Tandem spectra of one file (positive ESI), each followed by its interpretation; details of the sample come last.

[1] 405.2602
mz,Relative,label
283.2636,0.12,C18H35O2+ (loss of C4H3NaO3)
284.2693,0.04,
293.1359,0.03,C14H22NaO5+ (loss of C8H16)
405.2622,1.00,C22H38NaO5+ (precursor)
Assignment: Best ion formula, uncertain: C22H38NaO5+. This scan alone may not settle the call. Elutes at 412 s.
Ranked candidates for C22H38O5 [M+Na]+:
  Unoprostone, CCCCCCCC(=O)CCC1C(O)CC(O)C1CC=CCCCC(=O)O, p=0.18
  other, p=0.82

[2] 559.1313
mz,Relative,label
123.0429,0.06,C5H5N3O+•
184.8881,0.13,
223.0631,0.07,C8H15O5S+
299.0591,0.06,
355.0697,0.05,
357.0703,0.06,
559.1324,1.00,C25H27N4O7S2+ (precursor)
Assignment: Ion C25H27N4O7S2+, likely [M+H]+ of C25H26N4O7S2; structure open. This scan alone may not settle the call. Elutes at 513 s.
Ranked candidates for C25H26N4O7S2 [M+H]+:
  COc1cccc(C=NNC(=O)C2CN(S(=O)(=O)c3ccccc3)CCN2S(=O)(=O)c2ccccc2)c1O, p=0.26
  COc1cc(C=NNC(=O)C2CN(S(=O)(=O)c3ccccc3)CCN2S(=O)(=O)c2ccccc2)ccc1O, p=0.07
  other, p=0.67

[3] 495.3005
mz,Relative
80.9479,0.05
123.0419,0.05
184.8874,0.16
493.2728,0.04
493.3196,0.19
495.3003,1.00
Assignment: Best ion formula, uncertain: C33H39N2O2+. This scan alone may not settle the call. Elutes at 561 s.

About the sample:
Mass spectrometer: maXis
Sample: run type: blank; method: C18 positive ESI maXis
Project: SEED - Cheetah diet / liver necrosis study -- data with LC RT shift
